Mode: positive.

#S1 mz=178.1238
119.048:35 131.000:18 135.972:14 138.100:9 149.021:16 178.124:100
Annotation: Ion formula C11H16NO+; adduct and structure open. This scan alone may not settle the call. Elutes at 8.9 min.

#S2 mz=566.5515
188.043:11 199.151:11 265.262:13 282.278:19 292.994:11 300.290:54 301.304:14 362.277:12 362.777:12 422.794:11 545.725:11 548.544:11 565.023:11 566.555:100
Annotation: Ion formula probably C36H72NO3+. Elutes at 9.0 min.

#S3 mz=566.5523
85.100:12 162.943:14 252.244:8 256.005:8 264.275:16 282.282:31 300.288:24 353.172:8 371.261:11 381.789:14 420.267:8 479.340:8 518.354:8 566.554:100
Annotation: Ion formula probably C36H72NO3+. Elutes at 9.0 min.

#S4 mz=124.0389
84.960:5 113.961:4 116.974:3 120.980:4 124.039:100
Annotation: Ion formula probably C6H6NO2+. Elutes at 9.1 min.

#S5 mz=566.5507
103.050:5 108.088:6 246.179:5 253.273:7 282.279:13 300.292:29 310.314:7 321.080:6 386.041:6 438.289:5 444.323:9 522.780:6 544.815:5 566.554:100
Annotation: Ion formula probably C36H72NO3+. Elutes at 9.1 min.

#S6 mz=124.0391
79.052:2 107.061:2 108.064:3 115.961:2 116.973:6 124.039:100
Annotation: Ion formula probably C6H6NO2+. Elutes at 9.1 min.

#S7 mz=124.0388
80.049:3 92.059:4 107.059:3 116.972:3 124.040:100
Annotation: Ion formula probably C6H6NO2+. Elutes at 9.1 min.

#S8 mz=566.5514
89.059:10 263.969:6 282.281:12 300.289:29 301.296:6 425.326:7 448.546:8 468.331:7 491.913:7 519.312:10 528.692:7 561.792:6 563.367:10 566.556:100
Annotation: Ion formula probably C36H72NO3+. Elutes at 9.1 min.

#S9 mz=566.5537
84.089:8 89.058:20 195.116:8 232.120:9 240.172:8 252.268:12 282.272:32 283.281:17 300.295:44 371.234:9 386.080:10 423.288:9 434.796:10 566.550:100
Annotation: Ion formula probably C36H72NO3+. This scan alone may not settle the call. Elutes at 9.1 min.

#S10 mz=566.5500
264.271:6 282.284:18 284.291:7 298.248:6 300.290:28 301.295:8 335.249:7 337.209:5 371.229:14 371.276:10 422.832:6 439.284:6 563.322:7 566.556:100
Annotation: Ion formula probably C36H72NO3+. Elutes at 9.2 min.

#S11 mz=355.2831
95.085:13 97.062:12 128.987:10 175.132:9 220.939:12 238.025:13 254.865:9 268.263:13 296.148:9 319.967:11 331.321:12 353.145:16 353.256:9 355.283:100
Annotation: Ion formula C21H39O4+; adduct and structure open. This scan alone may not settle the call. Elutes at 9.2 min.

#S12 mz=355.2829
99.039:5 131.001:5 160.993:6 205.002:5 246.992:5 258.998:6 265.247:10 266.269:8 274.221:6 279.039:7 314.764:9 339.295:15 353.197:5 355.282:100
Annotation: Ion formula C21H39O4+; adduct and structure open. This scan alone may not settle the call. Elutes at 9.2 min.

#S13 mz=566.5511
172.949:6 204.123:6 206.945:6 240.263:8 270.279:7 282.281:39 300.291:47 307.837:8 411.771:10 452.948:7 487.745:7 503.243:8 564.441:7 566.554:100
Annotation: Ion formula probably C36H72NO3+. Elutes at 9.2 min.

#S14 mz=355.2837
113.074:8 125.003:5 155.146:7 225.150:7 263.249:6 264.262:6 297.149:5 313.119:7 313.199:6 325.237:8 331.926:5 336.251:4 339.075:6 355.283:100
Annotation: Ion formula C21H39O4+; adduct and structure open. This scan alone may not settle the call. Elutes at 9.2 min.

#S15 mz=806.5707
86.097:4 124.998:4 146.981:2 184.073:100[C5H15NO4P+] 185.078:4 678.464:2 804.542:4 806.575:32[C46H81NO8P+ precursor]
Annotation: Likely formula C46H80NO8P ([M+H]+, ion C46H81NO8P+). Class: Glycerophospholipids. Elutes at 9.2 min.

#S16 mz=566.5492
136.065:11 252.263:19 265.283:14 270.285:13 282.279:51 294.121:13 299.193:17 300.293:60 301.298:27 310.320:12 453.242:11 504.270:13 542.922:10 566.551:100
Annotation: Ion formula probably C36H72NO3+. Elutes at 9.2 min.

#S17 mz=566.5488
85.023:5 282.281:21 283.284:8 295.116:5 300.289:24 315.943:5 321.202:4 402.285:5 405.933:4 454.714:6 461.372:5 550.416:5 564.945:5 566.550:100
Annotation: Ion formula probably C36H72NO3+. Elutes at 9.3 min.

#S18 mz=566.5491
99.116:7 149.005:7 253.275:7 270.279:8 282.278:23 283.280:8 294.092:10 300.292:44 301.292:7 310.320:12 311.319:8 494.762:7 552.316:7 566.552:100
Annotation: Ion formula probably C36H72NO3+. Elutes at 9.3 min.

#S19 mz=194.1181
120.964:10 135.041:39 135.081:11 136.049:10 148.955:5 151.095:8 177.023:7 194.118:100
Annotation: Ion formula C11H16NO2+; adduct and structure open. This scan alone may not settle the call. Elutes at 9.3 min.

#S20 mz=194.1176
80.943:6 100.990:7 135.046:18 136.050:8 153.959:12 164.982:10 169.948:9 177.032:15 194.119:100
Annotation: Ion formula probably C11H16NO2+. This scan alone may not settle the call. Elutes at 9.3 min.

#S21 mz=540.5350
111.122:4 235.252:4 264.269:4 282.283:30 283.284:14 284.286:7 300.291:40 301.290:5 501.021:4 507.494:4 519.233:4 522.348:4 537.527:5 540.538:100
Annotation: Ion formula probably C34H70NO3+. Elutes at 9.4 min.

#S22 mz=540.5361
134.958:3 253.266:4 254.286:3[C17H36N+] 270.274:5 282.283:17 283.279:4 300.291:41[C18H38NO2+] 301.294:8 355.082:3 372.742:4 395.478:3 409.777:3 537.352:3 540.533:100[C34H70NO3+ precursor]
Annotation: Ion formula probably C34H70NO3+. Elutes at 9.4 min.

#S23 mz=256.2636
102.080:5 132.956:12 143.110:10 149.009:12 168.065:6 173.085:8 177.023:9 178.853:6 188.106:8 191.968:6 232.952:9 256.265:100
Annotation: Ion formula probably C16H34NO+. This scan alone may not settle the call. Elutes at 9.4 min.

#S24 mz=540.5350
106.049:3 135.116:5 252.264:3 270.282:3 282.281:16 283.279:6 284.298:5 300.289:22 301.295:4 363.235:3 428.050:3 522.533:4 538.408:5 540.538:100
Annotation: Ion formula probably C34H70NO3+. Elutes at 9.4 min.

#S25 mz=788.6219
125.005:4 147.113:4 173.128:2 183.984:2 184.075:100 185.077:6 465.293:2 605.549:20[C39H73O4+] 606.554:9 784.600:2 786.524:3 786.641:2 786.927:2 788.619:34[C44H87NO8P+ precursor]
Annotation: Likely formula C44H86NO8P ([M+H]+, ion C44H87NO8P+). Class: Glycerophospholipids. Elutes at 9.6 min.

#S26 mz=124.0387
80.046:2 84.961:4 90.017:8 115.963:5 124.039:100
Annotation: Ion formula probably C6H6NO2+. Elutes at 9.6 min.

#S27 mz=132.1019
74.935:3 86.095:87[C5H12N+ loss of CH2O2] 87.099:4 116.973:3 132.102:100[C6H14NO2+ precursor]
Annotation: Likely Leucine, CC(C)CC(N)C(=O)O or a close isomer (C6H13NO2, [M+H]+). Elutes at 9.8 min.
Candidates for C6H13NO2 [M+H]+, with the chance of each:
- Leucine, CC(C)CC(N)C(=O)O, p=0.71
- Isoleucine, CCC(C)C(N)C(=O)O, p=0.05
- other, p=0.24

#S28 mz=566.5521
121.099:2 252.266:2[C17H34N+] 270.275:2 282.281:10[C18H36NO+] 300.290:27[C18H38NO2+] 310.313:2[C20H40NO+] 311.310:4 346.213:2 361.670:2 414.179:2 423.799:3 431.325:2 524.987:2 566.553:100[C36H72NO3+ precursor]
Annotation: Ion formula probably C36H72NO3+. Elutes at 9.8 min.

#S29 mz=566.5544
184.073:3 252.274:2 270.294:2 282.282:15[C18H36NO+] 283.286:3 284.301:2 300.290:23[C18H38NO2+] 301.300:9 384.717:2 404.746:2 422.765:3 558.407:2 564.448:3 566.553:100[C36H72NO3+ precursor]
Annotation: Likely formula C36H71NO3 ([M+H]+, ion C36H72NO3+). This scan alone may not settle the call. Elutes at 9.8 min.
Candidates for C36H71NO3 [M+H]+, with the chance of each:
- CCCCCCCCCCCCCCCCCC(=O)NCCCCCCCCCCCCCCCCCC(=O)O, p=0.23
- other, p=0.77

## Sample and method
Instrument: maXis
Run type: blank
Title: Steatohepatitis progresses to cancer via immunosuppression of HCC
Keywords: HCC, NAFLD, NASH
